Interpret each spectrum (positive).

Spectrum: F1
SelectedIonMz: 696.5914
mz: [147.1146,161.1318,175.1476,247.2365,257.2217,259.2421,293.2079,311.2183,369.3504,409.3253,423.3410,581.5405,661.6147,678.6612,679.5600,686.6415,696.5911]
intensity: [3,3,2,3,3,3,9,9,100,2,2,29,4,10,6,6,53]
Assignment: Ion formula C45H78NO4+; adduct and structure open. This scan alone may not settle the call. Confidence 0.95. Eluted at 547 s.
Assigned peaks: 696.5911: C45H78NO4+ precursor; 369.3504: C27H45+

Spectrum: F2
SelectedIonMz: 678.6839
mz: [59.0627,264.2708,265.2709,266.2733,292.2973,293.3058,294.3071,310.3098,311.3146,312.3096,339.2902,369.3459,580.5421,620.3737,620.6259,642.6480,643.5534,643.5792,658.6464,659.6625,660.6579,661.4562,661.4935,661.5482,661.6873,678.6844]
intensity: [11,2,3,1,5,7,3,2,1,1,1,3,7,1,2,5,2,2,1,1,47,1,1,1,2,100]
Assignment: Likely inorganic or metal-containing ion. This scan alone may not settle the call. Confidence 0.78. Eluted at 536 s.

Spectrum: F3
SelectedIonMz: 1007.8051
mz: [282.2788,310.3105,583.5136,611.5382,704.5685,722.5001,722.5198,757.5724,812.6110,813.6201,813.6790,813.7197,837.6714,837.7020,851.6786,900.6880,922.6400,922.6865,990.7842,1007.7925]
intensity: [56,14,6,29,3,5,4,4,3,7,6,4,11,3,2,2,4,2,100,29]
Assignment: Ion formula probably C59H112N2O8P+. This scan alone may not settle the call. Confidence 0.67. Eluted at 521 s.
Ranked candidates for C59H108NO8P [M+NH4]+: 0.10 CCCCCC=CCC=CCC=CCC=CCC=CCCCCCCCCCCCCCCCCCCC(=O)OCC(O)COP(=O)(O)OCCNC(=O)CCCCCCCCCCCCCCC; 0.09 CCC=CCC=CCC=CCC=CCC=CCCCCCCCCCCCCCCCCCCCCCC(=O)OCC(O)COP(=O)(O)OCCNC(=O)CCCCCCCCCCCCCCC; 0.81 none of these
Assigned peaks: 990.7842: C59H109NO8P+ (loss of NH3); 837.6714: C50H94O7P+; 310.3105: C20H40NO+; 282.2788: C18H36NO+

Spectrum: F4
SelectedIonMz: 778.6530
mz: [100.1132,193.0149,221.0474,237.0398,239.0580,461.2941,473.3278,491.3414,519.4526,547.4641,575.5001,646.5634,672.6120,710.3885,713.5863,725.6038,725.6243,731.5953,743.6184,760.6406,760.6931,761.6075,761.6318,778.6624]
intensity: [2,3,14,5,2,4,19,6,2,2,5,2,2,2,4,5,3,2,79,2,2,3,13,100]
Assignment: Ion formula probably C47H88NO7+. Eluted at 543 s.
Assigned peaks: 778.6624: C47H88NO7+ precursor; 761.6318: C47H85O7+ (loss of NH3); 743.6184: C47H83O6+ (loss of H2O + NH3); 725.6038: C47H81O5+ (loss of 2 H2O + NH3); 575.5001: C37H67O4+; 237.0398: C11H9O6+

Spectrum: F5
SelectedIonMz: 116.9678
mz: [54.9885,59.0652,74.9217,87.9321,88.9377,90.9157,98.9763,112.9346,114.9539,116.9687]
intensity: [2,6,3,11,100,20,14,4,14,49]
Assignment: Likely inorganic or metal-containing ion. Confidence 0.80. Eluted at 549 s.

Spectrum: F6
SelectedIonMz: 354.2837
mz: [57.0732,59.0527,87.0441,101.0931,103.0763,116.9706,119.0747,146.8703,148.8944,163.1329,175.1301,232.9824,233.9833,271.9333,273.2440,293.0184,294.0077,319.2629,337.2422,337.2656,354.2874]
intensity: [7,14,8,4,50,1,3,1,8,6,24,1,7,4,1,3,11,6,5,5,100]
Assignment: Ion formula probably C17H40NO6+. This scan alone may not settle the call. Eluted at 524 s.

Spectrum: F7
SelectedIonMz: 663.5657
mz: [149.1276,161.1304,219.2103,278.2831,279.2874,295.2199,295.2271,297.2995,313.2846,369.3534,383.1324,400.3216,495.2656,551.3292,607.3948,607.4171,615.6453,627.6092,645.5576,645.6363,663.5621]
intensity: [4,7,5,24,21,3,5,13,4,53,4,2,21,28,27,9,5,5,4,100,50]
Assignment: Ion formula probably C45H75O3+. This scan alone may not settle the call. Some main peaks are unassigned, so the spectrum may be mixed. Eluted at 517 s.

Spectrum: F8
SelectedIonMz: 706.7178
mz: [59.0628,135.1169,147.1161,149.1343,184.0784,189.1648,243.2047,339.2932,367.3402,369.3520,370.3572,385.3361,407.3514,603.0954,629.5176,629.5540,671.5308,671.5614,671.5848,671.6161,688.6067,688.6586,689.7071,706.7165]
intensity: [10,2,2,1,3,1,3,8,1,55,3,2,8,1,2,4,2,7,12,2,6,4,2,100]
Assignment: Formula candidates: C50H92N+ (score 0.23, explains 34%). Eluted at 550 s.

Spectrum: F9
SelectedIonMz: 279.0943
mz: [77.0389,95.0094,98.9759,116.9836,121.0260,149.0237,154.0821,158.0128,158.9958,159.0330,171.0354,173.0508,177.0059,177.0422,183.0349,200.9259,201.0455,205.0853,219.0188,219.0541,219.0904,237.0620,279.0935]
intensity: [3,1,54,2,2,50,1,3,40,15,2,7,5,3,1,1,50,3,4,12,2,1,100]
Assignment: Ion formula C18H16OP+; adduct and structure open. Some main peaks are unassigned, so the spectrum may be mixed. Eluted at 521 s.

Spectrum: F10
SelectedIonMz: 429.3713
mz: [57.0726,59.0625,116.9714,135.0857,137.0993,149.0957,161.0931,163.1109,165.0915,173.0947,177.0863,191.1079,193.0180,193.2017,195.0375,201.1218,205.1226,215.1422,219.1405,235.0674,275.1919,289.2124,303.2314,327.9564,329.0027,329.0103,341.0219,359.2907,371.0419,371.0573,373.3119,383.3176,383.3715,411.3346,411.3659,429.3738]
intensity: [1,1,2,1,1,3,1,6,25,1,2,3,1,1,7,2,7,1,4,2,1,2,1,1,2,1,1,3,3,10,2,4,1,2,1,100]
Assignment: Ion C29H49O2+, likely [M+H]+ of C29H48O2; structure open. Class: Prenol lipids. Confidence 0.79. Eluted at 552 s.
Ranked candidates for C29H48O2 [M+H]+: 0.25 Cc1c(C)c2c(c(C)c1O)CCC(C)(C=CCC(C)CCCC(C)CCCC(C)C)O2; 0.03 C=C(C)C(CCC(C)CCCC(C)C)CCC1(C)CCc2c(C)c(O)c(C)c(C)c2O1; 0.72 none of these
Assigned peaks: 429.3738: C29H49O2+ precursor; 373.3119: C25H41O2+ (loss of C4H8); 303.2314: C20H31O2+; 205.1226: C13H17O2+; 191.1079: C12H15O2+; 165.0915: C10H13O2+; 163.1109: C11H15O+; 149.0957: C10H13O+

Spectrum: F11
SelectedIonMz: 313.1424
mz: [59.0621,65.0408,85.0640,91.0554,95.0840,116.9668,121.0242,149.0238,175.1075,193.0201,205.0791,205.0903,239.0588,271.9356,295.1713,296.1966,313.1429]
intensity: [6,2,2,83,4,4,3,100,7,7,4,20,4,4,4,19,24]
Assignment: [M+H]+ of C19H20O4; a weak lead is Benzyl butyl phthalate, CCCCOC(=O)c1ccccc1C(=O)OCc1ccccc1 or something close to it. This spectrum alone may not be enough to confirm it. Confidence 0.56. Eluted at 522 s.
Ranked candidates for C19H20O4 [M+H]+: 0.56 Benzyl butyl phthalate, CCCCOC(=O)c1ccccc1C(=O)OCc1ccccc1; 0.44 none of these
Assigned peaks: 313.1429: C19H21O4+ precursor; 149.0238: C8H5O3+; 91.0554: C7H7+

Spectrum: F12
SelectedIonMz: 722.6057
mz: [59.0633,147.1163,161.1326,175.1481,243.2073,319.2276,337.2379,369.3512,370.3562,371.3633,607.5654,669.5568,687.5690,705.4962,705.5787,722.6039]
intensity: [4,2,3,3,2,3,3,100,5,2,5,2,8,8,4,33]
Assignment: Likely the lipid CE 20:4;O2 (C47H76O4, [M+NH4]+). Confidence 0.86. Eluted at 530 s.
Assigned peaks: 722.6039: C47H80NO4+ precursor; 705.5787: C47H77O4+ (loss of NH3); 687.5690: C47H75O3+ (loss of H2O + NH3); 607.5654: C39H75O4+; 369.3512: C27H45+

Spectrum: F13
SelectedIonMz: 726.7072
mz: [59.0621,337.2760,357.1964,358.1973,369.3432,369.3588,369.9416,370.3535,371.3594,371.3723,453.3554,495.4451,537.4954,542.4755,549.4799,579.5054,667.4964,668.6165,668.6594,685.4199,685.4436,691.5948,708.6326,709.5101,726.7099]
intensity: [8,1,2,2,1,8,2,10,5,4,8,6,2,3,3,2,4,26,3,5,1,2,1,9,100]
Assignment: Ion formula probably C49H92NO2+. This scan alone may not settle the call. Eluted at 528 s.

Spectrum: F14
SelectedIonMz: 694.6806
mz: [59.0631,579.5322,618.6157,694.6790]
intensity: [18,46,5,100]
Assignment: Likely inorganic or metal-containing ion. Confidence 0.80. Eluted at 525 s.

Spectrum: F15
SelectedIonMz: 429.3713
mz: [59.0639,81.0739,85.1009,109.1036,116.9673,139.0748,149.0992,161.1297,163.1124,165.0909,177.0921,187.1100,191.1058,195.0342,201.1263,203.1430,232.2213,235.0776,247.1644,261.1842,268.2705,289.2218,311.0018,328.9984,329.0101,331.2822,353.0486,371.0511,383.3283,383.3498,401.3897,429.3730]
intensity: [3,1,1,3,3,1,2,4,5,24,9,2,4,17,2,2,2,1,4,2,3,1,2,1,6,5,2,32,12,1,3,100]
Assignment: Ion formula C29H49O2+; adduct and structure open. This scan alone may not settle the call. Eluted at 517 s.

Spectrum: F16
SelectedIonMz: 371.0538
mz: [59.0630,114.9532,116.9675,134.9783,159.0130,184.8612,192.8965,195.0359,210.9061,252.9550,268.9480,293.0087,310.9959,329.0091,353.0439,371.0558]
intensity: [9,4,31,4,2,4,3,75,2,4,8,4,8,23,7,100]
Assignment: Likely metal adduct ion. Confidence 0.78. Eluted at 524 s.

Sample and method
Organism: Homo sapiens
Study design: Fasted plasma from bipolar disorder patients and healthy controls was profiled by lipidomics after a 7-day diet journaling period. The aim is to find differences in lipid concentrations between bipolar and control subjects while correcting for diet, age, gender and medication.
This injection: clinical group: healthy control; material: fasted plasma; method: positive mode QTOF
Dataset: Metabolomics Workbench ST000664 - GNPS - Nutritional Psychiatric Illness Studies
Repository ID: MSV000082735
